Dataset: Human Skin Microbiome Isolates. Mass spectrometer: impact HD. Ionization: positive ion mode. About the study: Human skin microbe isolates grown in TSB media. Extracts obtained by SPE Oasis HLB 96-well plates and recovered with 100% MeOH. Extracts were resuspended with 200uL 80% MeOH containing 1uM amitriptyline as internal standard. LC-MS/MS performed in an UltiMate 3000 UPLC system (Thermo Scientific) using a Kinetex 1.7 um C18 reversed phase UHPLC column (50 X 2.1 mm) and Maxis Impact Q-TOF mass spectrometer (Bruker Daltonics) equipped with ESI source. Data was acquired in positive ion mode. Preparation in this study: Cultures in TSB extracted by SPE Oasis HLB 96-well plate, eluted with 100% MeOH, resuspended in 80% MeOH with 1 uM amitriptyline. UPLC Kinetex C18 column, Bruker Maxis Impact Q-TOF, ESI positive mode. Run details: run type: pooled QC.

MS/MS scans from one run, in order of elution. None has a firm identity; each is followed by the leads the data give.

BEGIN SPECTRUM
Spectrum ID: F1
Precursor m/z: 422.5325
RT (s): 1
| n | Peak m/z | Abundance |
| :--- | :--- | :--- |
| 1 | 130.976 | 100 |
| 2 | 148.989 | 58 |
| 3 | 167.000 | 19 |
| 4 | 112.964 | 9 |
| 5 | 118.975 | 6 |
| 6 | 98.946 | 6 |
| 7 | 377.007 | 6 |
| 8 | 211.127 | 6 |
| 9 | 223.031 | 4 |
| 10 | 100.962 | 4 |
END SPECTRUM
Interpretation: Reads as inorganic or metal-containing ion.

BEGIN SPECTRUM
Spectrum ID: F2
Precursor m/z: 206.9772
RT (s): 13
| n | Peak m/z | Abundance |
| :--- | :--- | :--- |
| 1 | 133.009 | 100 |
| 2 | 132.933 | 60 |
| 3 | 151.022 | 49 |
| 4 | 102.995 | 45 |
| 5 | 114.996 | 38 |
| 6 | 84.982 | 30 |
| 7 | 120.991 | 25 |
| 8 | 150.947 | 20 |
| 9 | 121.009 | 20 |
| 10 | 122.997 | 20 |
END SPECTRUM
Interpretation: Reads as inorganic or metal-containing ion. This scan alone may not settle the call.

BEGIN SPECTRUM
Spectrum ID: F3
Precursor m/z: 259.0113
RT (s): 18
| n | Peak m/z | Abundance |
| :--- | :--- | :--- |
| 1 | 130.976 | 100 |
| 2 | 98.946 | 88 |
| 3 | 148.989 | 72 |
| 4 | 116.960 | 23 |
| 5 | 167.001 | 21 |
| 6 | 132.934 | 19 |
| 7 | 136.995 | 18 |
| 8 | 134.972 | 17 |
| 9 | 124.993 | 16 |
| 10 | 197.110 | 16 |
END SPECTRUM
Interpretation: Reads as inorganic or metal-containing ion.

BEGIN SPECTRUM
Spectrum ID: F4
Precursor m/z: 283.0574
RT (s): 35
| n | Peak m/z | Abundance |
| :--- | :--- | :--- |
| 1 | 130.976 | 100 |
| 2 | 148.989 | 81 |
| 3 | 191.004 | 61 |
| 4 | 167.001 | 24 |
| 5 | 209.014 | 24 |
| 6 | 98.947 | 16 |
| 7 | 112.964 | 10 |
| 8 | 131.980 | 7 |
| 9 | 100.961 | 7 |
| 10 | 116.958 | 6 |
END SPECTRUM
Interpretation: Reads as inorganic or metal-containing ion.

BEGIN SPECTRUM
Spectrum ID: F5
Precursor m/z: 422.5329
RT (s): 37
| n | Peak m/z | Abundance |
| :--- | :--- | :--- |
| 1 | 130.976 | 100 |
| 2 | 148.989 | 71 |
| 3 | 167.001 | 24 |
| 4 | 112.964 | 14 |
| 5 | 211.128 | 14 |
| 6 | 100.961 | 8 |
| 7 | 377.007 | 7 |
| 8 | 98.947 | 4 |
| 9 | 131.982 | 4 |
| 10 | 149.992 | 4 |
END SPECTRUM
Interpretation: Reads as inorganic or metal-containing ion.

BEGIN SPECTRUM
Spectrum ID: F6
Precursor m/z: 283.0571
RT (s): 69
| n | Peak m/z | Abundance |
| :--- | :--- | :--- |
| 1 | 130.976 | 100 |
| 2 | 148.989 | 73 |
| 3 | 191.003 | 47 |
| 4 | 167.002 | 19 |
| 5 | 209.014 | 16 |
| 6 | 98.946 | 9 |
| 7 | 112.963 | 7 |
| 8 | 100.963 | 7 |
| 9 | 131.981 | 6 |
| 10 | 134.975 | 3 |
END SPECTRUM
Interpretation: Reads as inorganic or metal-containing ion.

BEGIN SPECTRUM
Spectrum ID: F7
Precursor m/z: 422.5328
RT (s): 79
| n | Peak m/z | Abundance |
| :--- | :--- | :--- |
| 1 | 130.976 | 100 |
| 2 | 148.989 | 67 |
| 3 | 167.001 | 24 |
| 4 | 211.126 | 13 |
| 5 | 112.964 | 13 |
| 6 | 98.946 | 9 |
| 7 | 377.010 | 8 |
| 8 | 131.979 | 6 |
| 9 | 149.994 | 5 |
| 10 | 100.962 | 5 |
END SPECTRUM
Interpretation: Reads as inorganic or metal-containing ion.

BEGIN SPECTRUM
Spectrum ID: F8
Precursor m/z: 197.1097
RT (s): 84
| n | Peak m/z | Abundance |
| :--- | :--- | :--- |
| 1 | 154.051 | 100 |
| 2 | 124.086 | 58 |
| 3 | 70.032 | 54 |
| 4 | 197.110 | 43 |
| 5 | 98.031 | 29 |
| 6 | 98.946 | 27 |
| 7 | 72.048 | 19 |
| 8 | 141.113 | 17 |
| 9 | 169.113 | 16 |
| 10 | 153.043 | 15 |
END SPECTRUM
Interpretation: Mass differences fit CO to 169.113. Formula: undetermined. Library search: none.

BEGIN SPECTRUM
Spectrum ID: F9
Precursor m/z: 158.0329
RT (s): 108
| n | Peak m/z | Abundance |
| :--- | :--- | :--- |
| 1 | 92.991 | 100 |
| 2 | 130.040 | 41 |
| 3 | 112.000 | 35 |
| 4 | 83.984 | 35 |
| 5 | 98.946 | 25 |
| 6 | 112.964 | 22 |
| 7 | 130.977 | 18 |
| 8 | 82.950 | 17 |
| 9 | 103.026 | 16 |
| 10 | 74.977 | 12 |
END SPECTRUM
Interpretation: Tentative composition C6H5N3NaO+. This ion alone may not settle the call. Some main peaks are unassigned, so the spectrum may be mixed.

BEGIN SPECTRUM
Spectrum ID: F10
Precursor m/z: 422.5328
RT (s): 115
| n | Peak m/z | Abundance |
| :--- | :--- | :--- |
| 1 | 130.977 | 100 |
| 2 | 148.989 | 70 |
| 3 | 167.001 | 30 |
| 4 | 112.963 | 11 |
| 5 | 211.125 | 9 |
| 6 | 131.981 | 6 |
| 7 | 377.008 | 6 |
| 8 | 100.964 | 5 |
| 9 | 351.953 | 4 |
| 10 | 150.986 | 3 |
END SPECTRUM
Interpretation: Reads as inorganic or metal-containing ion.

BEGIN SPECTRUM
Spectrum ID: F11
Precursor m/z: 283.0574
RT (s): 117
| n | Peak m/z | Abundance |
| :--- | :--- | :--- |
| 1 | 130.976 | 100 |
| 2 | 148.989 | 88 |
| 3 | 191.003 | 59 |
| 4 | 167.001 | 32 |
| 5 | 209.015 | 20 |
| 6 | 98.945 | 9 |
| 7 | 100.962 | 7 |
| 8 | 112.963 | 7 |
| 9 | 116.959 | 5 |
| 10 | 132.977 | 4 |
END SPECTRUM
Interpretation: Reads as inorganic or metal-containing ion.

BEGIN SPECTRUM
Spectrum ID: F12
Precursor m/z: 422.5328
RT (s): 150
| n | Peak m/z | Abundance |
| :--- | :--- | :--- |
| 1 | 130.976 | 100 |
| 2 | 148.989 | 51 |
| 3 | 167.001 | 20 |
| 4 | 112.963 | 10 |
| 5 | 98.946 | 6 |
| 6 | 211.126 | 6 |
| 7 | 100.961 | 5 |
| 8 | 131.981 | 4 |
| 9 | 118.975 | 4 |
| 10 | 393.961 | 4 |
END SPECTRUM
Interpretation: Reads as inorganic or metal-containing ion.

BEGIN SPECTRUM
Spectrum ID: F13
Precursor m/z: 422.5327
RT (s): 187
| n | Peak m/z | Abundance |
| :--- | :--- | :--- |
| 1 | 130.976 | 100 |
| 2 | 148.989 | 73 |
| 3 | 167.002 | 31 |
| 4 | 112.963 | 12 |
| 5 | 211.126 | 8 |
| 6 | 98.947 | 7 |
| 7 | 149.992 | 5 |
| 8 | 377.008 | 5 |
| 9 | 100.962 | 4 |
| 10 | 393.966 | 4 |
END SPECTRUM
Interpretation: Reads as inorganic or metal-containing ion.

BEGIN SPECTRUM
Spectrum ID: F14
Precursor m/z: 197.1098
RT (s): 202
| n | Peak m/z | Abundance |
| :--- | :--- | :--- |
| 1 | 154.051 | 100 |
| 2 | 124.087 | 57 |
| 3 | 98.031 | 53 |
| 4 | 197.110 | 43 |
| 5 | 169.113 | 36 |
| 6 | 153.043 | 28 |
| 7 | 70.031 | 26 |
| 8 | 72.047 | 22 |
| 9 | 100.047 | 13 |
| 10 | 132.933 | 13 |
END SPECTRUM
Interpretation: Mass differences fit CO to 169.113. Formula: undetermined. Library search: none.

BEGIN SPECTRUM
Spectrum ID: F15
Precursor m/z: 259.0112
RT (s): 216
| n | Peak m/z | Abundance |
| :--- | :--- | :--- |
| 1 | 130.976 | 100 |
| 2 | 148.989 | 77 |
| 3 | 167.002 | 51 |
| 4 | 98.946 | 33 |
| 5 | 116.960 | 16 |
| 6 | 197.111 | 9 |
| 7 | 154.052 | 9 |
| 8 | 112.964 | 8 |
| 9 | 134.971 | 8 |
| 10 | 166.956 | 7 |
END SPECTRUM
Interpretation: Reads as inorganic or metal-containing ion. This scan alone may not settle the call.

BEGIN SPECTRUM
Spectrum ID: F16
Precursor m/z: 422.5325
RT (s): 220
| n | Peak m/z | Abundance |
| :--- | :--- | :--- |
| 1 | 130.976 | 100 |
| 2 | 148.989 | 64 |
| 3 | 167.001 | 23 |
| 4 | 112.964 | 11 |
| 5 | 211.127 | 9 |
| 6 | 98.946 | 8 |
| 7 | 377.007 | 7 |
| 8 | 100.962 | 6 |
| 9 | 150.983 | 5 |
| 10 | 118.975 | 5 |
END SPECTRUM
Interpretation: Reads as inorganic or metal-containing ion.

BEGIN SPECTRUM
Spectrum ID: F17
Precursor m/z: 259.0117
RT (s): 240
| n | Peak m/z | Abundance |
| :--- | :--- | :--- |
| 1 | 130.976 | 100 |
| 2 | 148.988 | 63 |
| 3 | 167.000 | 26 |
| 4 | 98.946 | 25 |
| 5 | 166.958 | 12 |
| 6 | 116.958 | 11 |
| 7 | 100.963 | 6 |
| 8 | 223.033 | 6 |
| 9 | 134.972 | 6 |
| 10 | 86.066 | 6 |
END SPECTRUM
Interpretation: Reads as inorganic or metal-containing ion. This scan alone may not settle the call.

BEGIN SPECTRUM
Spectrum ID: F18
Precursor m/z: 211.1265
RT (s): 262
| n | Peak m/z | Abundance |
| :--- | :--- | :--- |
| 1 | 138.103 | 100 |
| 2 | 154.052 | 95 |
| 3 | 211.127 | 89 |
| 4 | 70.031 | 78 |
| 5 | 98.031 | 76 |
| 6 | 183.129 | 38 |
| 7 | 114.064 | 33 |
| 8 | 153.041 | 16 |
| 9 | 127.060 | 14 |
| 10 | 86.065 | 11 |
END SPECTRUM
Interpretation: Formula: undetermined. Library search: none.

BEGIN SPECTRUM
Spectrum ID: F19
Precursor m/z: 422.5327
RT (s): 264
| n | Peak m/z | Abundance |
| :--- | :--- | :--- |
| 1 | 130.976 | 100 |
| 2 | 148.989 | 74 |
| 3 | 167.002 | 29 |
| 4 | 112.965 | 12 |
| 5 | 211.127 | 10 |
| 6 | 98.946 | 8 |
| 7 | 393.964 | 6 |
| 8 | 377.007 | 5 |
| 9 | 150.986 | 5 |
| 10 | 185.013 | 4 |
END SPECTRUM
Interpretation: Reads as inorganic or metal-containing ion.

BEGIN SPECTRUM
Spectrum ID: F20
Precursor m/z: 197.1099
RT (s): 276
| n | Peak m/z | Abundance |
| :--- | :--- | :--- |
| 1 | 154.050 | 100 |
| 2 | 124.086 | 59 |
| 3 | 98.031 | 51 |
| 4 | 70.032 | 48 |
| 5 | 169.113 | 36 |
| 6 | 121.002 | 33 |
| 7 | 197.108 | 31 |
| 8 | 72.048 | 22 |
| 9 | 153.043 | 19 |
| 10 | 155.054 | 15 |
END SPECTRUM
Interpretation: Formula: undetermined. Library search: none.

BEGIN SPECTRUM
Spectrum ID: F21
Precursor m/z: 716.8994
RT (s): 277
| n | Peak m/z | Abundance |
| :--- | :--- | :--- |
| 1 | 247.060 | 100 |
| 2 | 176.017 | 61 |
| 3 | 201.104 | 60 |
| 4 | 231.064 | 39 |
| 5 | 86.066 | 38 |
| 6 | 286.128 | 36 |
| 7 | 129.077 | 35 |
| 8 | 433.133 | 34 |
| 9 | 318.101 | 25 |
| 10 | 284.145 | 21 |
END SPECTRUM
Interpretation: Formula: undetermined. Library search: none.

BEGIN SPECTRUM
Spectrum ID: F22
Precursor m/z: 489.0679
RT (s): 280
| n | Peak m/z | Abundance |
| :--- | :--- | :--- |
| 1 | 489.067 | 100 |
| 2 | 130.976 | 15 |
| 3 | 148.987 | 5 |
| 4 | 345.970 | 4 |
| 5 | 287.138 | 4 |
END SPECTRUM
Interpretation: Reads as inorganic or metal-containing ion.

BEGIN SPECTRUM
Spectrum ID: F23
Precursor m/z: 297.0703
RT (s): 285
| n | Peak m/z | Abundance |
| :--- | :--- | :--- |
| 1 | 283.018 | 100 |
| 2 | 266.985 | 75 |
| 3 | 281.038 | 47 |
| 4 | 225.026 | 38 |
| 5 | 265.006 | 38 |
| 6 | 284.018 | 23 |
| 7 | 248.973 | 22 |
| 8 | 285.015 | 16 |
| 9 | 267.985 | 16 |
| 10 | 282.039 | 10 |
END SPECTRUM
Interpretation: Reads as metal adduct ion.

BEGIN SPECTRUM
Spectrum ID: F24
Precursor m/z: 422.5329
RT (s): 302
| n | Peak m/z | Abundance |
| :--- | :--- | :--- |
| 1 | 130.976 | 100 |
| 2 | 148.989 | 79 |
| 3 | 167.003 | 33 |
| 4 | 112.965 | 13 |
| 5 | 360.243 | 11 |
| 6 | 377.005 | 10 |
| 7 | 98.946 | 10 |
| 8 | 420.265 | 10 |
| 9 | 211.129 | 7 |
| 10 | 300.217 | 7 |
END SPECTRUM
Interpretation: Reads as inorganic or metal-containing ion.

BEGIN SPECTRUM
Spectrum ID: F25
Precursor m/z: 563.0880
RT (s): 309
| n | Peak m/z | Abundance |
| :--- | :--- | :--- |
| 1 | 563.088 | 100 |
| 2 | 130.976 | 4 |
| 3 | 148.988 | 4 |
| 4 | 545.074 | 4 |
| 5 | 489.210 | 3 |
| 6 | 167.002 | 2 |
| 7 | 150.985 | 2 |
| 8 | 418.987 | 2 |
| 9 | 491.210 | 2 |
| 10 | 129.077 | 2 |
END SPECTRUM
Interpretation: Reads as inorganic or metal-containing ion. This scan alone may not settle the call.

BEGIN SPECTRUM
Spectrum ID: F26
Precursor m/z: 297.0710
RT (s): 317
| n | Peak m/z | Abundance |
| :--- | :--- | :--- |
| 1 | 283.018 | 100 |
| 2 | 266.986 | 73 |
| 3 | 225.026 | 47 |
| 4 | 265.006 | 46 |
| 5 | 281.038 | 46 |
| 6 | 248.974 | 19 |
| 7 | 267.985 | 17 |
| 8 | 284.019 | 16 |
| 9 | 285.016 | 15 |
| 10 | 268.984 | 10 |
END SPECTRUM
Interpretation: Reads as metal adduct ion.

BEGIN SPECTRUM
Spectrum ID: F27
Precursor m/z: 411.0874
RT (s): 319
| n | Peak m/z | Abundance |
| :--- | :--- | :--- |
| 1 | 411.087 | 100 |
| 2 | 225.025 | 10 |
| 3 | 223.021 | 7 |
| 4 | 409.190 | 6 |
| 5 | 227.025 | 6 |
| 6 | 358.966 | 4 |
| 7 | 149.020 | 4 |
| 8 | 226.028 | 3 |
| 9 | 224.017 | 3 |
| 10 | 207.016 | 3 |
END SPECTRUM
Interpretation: Reads as inorganic or metal-containing ion. This scan alone may not settle the call.

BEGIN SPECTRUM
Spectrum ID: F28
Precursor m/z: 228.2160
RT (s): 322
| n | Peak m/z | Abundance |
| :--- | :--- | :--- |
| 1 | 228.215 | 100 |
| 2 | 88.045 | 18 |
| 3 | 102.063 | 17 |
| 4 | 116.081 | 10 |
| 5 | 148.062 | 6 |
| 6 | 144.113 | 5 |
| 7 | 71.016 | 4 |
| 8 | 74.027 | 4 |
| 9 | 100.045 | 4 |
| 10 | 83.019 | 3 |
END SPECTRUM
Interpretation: Formula: undetermined. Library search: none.

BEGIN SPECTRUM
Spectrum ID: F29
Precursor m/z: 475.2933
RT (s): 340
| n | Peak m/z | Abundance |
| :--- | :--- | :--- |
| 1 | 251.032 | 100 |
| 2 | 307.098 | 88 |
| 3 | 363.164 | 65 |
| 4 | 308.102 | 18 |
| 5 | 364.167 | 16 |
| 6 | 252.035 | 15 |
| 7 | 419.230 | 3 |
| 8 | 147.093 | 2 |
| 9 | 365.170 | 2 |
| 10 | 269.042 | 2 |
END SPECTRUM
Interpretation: Tentative composition C26H35N8O+. This ion alone may not settle the call. Some main peaks are unassigned, so the spectrum may be mixed.

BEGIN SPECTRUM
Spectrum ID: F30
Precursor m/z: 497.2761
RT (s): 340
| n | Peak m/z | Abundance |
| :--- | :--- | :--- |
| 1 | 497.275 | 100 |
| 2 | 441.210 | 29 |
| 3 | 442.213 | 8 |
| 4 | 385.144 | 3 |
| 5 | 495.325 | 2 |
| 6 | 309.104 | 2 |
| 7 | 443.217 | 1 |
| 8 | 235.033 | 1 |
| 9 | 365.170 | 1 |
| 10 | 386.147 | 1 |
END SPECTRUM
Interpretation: Tentative composition C26H34N8NaO+. This scan alone may not settle the call.
